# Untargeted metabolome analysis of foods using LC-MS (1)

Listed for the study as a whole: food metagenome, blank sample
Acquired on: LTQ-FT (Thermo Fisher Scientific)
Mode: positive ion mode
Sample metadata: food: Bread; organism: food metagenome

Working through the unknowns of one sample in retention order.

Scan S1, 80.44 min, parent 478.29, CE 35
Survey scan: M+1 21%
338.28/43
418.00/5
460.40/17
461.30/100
Ion formula probably C23H45NO7P+. A better scan would help confirm this.

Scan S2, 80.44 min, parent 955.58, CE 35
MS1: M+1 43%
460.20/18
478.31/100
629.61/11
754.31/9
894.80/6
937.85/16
Ion formula probably C46H89N2O14P2+. Another ion of the same compound would help confirm this.

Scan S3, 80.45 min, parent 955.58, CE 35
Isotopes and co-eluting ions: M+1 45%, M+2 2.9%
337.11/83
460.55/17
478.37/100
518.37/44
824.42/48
Ion formula probably C46H89N2O14P2+. Another ion of the same compound would help confirm this.

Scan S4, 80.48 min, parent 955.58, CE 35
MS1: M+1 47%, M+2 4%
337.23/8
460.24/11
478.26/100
A weak lead: LPE 18:2, C23H44NO7P, [2M+H]+. Another ion of the same compound would help confirm this.

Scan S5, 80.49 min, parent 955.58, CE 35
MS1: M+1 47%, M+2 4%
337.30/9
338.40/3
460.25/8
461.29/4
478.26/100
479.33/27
Ion formula probably C46H89N2O14P2+. Another ion of the same compound would help confirm this.

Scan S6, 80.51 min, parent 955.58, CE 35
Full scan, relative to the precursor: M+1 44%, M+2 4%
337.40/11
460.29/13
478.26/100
A weak lead: LPE 18:2, C23H44NO7P, [2M+H]+. Another ion of the same compound would help confirm this.

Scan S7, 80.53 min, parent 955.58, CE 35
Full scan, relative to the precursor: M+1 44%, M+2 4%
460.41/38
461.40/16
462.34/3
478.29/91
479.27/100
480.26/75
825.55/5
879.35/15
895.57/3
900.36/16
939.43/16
A weak lead: LPE 18:2, C23H44NO7P, [2M+H]+. Another ion of the same compound would help confirm this.

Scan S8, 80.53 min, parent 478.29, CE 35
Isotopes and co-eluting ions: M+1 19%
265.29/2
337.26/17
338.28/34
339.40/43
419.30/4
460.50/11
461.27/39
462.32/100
Ion formula probably C23H45NO7P+. A better scan would help confirm this.

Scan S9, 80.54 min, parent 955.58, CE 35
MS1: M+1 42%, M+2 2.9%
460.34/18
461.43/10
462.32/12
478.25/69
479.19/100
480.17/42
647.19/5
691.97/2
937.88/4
Ion formula probably C46H89N2O14P2+. Another ion of the same compound would help confirm this.

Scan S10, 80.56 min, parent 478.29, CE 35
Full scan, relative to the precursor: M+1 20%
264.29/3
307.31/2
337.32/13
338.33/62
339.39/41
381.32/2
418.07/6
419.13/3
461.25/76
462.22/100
Ion formula probably C23H45NO7P+. A better scan would help confirm this.

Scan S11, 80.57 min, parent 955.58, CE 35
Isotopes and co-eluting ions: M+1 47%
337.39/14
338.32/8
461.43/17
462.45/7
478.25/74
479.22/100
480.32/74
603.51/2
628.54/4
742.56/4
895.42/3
A weak lead: LPE 18:2, C23H44NO7P, [2M+H]+. Another ion of the same compound would help confirm this.

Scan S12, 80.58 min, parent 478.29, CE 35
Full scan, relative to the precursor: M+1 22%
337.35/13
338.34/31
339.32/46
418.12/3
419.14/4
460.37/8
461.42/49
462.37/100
Ion formula probably C23H45NO7P+. A better scan would help confirm this.

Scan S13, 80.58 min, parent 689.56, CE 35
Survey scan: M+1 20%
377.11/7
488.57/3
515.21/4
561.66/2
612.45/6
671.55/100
Reads as inorganic or metal-containing ion.

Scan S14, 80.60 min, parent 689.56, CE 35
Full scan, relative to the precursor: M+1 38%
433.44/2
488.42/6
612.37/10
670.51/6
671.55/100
Reads as inorganic or metal-containing ion.

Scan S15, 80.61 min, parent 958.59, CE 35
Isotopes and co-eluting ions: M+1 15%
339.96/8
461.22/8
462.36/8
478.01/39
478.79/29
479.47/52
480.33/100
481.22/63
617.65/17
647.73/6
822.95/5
Ion formula probably C53H84NO14+.
Possible structures for C53H83NO14 [M+H]+ (probability): 001, RAD, COC1CC2CCC(C)C(O)(O2)C(=O)C(=O)N2CCCCC2C(=O)OC(C(C)CC2CCC(OCCO)C(OC)C2)CC(=O)C(C)C=C(C)C(O)C(OC)C(=O)C(C)CC(C)C=CC=CC=C1C: 30%; none of these: 70%

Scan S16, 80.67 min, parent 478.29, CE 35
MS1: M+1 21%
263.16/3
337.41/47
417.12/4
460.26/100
Ion formula probably C23H45NO7P+. A better scan would help confirm this.

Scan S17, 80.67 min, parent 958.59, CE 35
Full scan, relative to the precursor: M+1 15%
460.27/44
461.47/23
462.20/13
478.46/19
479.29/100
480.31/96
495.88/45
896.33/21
Main product ions: 480.31 C30H42NO4+, 478.46 C31H60NO2+, 461.47 C32H61O+. [M+H]+ of C53H83NO14; best candidate, uncertain: 001, RAD, COC1CC2CCC(C)C(O)(O2)C(=O)C(=O)N2CCCCC2C(=O)OC(C(C)CC2CCC(OCCO)C(OC)C2)CC(=O)C(C)C=C(C)C(O)C(OC)C(=O)C(C)CC(C)C=CC=CC=C1C.
Possible structures for C53H83NO14 [M+H]+ (probability): 001, RAD, COC1CC2CCC(C)C(O)(O2)C(=O)C(=O)N2CCCCC2C(=O)OC(C(C)CC2CCC(OCCO)C(OC)C2)CC(=O)C(C)C=C(C)C(O)C(OC)C(=O)C(C)CC(C)C=CC=CC=C1C: 64%; none of these: 36%

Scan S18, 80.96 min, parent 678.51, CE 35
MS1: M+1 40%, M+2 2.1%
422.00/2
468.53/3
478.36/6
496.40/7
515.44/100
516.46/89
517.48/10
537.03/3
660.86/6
A weak lead: PC 28:0, C36H72NO8P, [M+H]+. A better scan would help confirm this.

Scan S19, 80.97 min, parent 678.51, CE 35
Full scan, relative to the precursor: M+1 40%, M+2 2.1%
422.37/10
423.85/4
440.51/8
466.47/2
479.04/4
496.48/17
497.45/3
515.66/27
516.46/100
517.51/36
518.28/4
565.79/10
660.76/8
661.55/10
A weak lead: PC 28:0, C36H72NO8P, [M+H]+. A better scan would help confirm this.

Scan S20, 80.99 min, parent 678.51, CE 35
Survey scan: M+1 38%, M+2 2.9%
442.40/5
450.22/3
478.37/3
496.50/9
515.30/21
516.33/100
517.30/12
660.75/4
Ion formula probably C36H73NO8P+. A better scan would help confirm this.

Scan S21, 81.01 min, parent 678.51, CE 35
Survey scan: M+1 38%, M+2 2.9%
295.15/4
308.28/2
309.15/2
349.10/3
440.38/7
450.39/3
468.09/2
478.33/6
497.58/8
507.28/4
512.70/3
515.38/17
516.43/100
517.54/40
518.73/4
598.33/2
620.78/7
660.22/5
A weak lead: PC 28:0, C36H72NO8P, [M+H]+. A better scan would help confirm this.

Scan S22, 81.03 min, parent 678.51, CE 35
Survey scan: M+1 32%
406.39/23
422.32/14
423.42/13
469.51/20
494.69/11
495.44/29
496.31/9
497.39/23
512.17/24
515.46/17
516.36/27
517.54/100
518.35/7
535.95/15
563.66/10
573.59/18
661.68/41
Main product ions: 496.31 C23H47NO8P+, 423.42 C28H55O2+. Ion formula probably C36H73NO8P+.

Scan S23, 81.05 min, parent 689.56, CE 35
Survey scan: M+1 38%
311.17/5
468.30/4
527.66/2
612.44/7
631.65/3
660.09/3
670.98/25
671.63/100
Reads as inorganic or metal-containing ion.

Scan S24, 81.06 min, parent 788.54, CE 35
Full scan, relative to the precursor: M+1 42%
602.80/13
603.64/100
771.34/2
Ion formula probably C42H79NO10P+. A better scan would help confirm this.

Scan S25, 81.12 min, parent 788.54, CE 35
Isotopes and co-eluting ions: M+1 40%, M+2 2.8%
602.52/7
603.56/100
Ion formula probably C42H79NO10P+.
